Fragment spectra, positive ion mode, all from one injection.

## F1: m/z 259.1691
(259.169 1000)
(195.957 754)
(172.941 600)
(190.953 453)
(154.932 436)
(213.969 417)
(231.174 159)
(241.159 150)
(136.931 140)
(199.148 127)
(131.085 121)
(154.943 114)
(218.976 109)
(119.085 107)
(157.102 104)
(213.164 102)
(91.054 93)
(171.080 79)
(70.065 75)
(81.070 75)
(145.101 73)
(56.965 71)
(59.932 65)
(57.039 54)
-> Neutral losses: H2O to 241.159, CO to 231.174, CH2O2 to 213.164, C2H4O2 to 199.148. Composition C17H23O2+; not identified further. A better scan would help confirm this. Much of the strong signal is not assigned to this ion. RT = 5.6 min

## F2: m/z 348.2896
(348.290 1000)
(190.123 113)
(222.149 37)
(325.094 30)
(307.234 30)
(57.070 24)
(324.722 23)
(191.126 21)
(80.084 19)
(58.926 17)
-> Ion formula probably C22H38NO2+. Confidence 0.90. RT = 5.6 min

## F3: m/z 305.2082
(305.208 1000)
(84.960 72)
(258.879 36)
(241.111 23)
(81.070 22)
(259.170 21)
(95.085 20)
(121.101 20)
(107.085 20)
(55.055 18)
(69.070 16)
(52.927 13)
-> Composition C17H30NaO3+; not identified further. Another ion of the same compound would help confirm this. RT = 5.6 min

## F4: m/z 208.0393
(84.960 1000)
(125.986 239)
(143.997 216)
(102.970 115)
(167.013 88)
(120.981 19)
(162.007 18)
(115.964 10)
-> Likely calcium adduct ion: CaC7H10N3O2+. Confidence 0.80. RT = 5.7 min

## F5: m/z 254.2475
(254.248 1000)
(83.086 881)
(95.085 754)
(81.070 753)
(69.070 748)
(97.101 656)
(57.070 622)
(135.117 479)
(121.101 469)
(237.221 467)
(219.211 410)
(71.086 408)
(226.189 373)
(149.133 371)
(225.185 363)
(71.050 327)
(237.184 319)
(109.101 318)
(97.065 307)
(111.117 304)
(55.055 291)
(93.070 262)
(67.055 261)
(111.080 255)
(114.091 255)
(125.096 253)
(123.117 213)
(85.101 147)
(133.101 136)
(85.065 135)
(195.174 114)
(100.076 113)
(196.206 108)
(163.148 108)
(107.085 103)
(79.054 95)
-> Neutral losses: NH3 to 237.221, H2O + NH3 to 219.211, C3H9N to 195.174. C16H32NO+; most likely C16H31NO as [M+H]+. No structure assigned. Class: Fatty Acyls. Confidence 0.73. RT = 5.7 min

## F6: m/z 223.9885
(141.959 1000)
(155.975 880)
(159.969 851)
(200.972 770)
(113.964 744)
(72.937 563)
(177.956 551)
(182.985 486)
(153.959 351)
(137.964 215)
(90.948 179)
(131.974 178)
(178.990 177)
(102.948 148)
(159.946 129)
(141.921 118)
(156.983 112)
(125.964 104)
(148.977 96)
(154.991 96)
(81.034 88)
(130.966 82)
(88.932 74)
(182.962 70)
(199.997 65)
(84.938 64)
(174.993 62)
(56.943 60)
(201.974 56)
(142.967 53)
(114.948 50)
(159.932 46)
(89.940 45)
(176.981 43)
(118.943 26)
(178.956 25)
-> Reads as inorganic or metal-containing ion. Confidence 0.80. RT = 5.7 min

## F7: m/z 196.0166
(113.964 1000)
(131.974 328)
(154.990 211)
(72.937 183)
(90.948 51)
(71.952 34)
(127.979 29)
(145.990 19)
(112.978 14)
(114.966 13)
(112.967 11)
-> Reads as inorganic or metal-containing ion. Confidence 0.80. RT = 5.7 min

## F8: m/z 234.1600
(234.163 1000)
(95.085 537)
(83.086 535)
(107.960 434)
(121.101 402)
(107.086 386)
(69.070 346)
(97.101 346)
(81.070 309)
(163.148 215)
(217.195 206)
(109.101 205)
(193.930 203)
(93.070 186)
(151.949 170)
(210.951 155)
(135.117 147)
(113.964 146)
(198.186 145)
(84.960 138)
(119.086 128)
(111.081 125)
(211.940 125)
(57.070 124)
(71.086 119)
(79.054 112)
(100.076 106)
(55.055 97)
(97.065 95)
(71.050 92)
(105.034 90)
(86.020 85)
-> Fragments with one fitting formula: 121.101 C9H13+, 107.086 C8H11+, 95.085 C7H11+, 83.086 C6H11+, 69.070 C5H9+. No formula scored well. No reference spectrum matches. RT = 5.7 min

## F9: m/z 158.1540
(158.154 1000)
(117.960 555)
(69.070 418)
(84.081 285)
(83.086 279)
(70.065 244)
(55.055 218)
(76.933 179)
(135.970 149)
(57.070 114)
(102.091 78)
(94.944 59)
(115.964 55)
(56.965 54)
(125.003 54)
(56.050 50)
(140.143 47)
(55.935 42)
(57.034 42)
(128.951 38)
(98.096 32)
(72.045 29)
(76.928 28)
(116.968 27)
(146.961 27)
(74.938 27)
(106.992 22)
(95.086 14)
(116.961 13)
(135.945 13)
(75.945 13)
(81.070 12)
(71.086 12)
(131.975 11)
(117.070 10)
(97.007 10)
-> Neutral losses: C4H8 to 102.091. C9H20NO+; most likely C9H19NO as [M+H]+. No structure assigned. Confidence 0.77. RT = 5.7 min

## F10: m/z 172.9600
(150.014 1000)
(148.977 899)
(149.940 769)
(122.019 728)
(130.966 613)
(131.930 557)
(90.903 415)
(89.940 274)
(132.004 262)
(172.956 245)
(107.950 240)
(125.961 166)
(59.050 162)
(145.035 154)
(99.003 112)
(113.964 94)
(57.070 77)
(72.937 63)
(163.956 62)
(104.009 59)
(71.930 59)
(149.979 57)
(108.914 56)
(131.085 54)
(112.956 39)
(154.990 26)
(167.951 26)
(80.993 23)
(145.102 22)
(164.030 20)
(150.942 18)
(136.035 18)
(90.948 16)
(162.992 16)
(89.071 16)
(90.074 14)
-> Reads as inorganic or metal-containing ion. Confidence 0.80. RT = 5.7 min

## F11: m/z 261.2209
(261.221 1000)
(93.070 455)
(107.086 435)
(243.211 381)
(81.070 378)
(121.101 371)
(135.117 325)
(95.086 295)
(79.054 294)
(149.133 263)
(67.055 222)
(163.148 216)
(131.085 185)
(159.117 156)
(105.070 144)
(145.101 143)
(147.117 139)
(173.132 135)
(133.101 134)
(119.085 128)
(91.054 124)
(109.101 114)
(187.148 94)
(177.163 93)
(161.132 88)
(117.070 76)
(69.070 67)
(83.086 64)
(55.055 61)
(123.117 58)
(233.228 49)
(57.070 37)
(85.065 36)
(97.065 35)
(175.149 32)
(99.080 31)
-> Neutral losses: H2O to 243.211. Tentatively the lipid FA 18:3 (C18H30O2, [M+H-H2O]+). Confidence 0.54. RT = 5.7 min

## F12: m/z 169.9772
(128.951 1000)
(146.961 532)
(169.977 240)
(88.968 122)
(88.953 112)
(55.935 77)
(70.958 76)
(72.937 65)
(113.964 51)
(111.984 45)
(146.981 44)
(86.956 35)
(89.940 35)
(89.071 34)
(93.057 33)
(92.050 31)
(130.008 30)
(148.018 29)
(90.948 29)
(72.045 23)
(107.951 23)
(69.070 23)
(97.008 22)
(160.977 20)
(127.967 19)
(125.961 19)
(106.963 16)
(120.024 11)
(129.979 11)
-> Reads as inorganic or metal-containing ion. Confidence 0.80. RT = 5.7 min

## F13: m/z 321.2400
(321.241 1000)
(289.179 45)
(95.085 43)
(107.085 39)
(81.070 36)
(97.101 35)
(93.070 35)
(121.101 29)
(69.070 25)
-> Ion formula probably C18H34NaO3+. A better scan would help confirm this. Confidence 0.83. RT = 5.7 min.
Candidates for C18H34O3 [M+Na]+, with the chance of each: FA 18:1+1O, CCCCCCCCC1OC1CCCCCCCC(=O)O 38% | 12-Oxooctadecanoic acid, CCCCCCC(=O)CCCCCCCCCCC(=O)O 5% | 10-Oxooctadecanoic acid, CCCCCCCCC(=O)CCCCCCCCC(=O)O 3% | something else 54%

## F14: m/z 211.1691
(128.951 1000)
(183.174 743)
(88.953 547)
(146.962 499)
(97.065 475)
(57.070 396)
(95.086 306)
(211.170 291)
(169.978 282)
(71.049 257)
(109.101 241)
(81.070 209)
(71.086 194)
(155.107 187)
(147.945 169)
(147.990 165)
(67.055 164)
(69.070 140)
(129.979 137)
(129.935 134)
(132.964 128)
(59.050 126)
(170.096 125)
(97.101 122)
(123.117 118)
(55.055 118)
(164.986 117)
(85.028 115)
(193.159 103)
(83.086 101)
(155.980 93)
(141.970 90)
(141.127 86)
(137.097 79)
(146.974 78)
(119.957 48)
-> Neutral losses: H2O to 193.159, CO to 183.174, C4H8 to 155.107. Ion formula probably C13H23O2+. Confidence 0.69. RT = 5.8 min

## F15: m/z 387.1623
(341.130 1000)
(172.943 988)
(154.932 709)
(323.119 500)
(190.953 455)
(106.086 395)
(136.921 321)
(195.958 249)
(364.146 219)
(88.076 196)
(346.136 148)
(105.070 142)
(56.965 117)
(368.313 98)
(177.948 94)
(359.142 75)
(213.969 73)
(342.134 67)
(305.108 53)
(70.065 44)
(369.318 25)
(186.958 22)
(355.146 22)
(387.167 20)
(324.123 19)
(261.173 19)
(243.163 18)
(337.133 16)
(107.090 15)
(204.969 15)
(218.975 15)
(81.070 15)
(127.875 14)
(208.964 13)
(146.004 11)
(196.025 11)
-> Fragments with one fitting formula: 106.086 C4H12NO2+, 105.070 C8H9+, 88.076 C4H10NO+. No formula scored well. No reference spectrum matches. RT = 5.8 min

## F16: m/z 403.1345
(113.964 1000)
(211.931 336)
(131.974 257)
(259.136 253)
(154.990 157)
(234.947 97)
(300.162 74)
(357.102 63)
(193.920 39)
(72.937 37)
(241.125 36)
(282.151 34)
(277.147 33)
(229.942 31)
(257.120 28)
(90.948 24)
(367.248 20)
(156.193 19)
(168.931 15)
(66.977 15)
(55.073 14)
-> Likely iron adduct ion: FeC16H31N2O4S+. Confidence 0.83. RT = 5.8 min

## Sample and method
Sample origin: Mus musculus
Acquired on: Q Exactive
Preparation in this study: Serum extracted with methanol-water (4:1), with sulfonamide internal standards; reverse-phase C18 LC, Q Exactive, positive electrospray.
Strain: C57BL/6N
Method: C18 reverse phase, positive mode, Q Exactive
Extract: methanol-water (4:1)
Treatment: sleep deprivation
Material: serum
Dataset: ONR Primary - plasma
Tags: sleep, GNPS, plasma, metabolomics
